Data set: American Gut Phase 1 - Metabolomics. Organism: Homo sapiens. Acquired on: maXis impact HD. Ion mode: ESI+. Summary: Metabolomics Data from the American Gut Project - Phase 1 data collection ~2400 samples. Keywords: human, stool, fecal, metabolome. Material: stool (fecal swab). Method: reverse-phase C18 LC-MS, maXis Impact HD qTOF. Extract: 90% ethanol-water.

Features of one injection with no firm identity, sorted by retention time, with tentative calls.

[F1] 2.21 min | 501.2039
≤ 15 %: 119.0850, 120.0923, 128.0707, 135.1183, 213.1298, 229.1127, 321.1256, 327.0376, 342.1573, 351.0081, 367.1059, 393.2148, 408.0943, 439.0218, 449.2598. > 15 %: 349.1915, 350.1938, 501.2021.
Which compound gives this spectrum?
Low-mass fragments fit 128.0707 C6H10NO2+, 119.0850 C9H11+.

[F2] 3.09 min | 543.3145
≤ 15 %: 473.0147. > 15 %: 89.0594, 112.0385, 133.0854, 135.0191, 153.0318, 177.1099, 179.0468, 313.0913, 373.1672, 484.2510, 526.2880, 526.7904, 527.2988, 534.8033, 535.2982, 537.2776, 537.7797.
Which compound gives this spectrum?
Losses from the precursor: NH3 to 526.2880. Low-mass fragments fit 112.0385 C5H6NO2+, 89.0594 C4H9O2+.

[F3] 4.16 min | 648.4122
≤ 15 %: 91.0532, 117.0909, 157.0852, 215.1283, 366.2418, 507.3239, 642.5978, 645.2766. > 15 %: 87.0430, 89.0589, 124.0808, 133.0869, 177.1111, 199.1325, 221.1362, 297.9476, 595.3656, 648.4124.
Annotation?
Low-mass fragments fit 91.0532 C7H7+, 89.0589 C4H9O2+, 87.0430 C4H7O2+.

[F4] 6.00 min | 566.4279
≤ 15 %: 154.1594 [C10H20N+], 188.0988, 221.1433, 228.1781, 295.2389 [C17H31N2O2+], 341.2591, 421.2236, 538.4390. > 15 %: 86.0970 [C5H12N+], 89.0601, 133.0873, 199.1810 [C11H23N2O+], 225.1841 [C14H25O2+], 227.1747 [C12H23N2O2+], 340.2568, 453.3386, 564.3630, 566.4239 [C30H56N5O5+ (precursor)].
Identity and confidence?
Ion C30H56N5O5+, likely [M+H]+ of C30H55N5O5; structure open. Class: Carboxylic acids and derivatives. Estimated probability 0.75.
Candidates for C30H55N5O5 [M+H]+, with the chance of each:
- Viscumamide, CCC(C)C1NC(=O)C(CC(C)C)NC(=O)C(C(C)CC)NC(=O)C(CC(C)C)NC(=O)C(CC(C)C)NC1=O 0.15
- CC(C)CC1NC(=O)C(CC(C)C)NC(=O)C(CC(C)C)NC(=O)C(CC(C)C)NC(=O)C(CC(C)C)NC1=O 0.13
- Clavatustide C, CCC(C)C1NC(=O)C(CC(C)C)NC(=O)C(CC(C)C)NC(=O)C(CC(C)C)NC(=O)C(C(C)CC)NC1=O 0.12
- Cyclo-(L-Ile-Leu-Leu-Leu-Leu), CCC(C)C1NC(=O)C(CC(C)C)NC(=O)C(CC(C)C)NC(=O)C(CC(C)C)NC(=O)C(CC(C)C)NC1=O 0.10
- none of these 0.50

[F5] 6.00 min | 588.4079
≤ 15 %: 91.0528, 105.0699 [C8H9+], 122.1017, 133.0904, 166.0887, 173.1324 [C13H17+], 290.2182, 469.2861, 529.3006, 530.3080. > 15 %: 89.0593, 131.0847 [C10H11+], 145.1010 [C11H13+], 227.1990, 229.1955 [C17H25+], 289.2172 [C19H29O2+], 586.4186, 588.4079 [C30H55N5NaO5+ (precursor)].
Which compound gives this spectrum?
Ion C30H55N5NaO5+, likely [M+Na]+ of C30H55N5O5; structure open. Another ion of the same compound would help confirm this. Estimated probability 0.70.

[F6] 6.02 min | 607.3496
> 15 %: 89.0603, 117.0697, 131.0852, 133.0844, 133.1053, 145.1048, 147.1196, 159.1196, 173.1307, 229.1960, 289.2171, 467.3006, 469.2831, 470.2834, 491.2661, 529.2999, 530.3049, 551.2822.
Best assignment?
Best ion formula, uncertain: C29H52NO12+. The selected precursor is its M+1 isotope peak. Estimated probability 0.68.

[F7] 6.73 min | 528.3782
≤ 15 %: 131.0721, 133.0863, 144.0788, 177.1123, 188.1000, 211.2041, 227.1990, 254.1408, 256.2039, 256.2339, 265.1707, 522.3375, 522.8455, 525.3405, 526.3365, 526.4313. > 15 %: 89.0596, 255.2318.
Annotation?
Low-mass fragments fit 89.0596 C4H9O2+.

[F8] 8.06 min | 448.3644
≤ 15 %: 98.9800, 109.0985, 123.1172 [C9H15+], 168.9975, 176.8505, 177.0910 [C11H13O2+], 190.1018, 192.0058, 293.2083, 313.3102 [C20H41O2+ loss of C4H9NO4], 387.7325, 446.2418, 446.3197. > 15 %: 311.2950 [C20H39O2+ loss of C4H11NO4], 312.3000.
What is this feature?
Best ion formula, uncertain: C24H50NO6+. Another ion of the same compound would help confirm this. Estimated probability 0.64.

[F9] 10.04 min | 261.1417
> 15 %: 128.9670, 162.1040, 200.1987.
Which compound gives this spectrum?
Best ion formula, uncertain: C15H21N2S+.
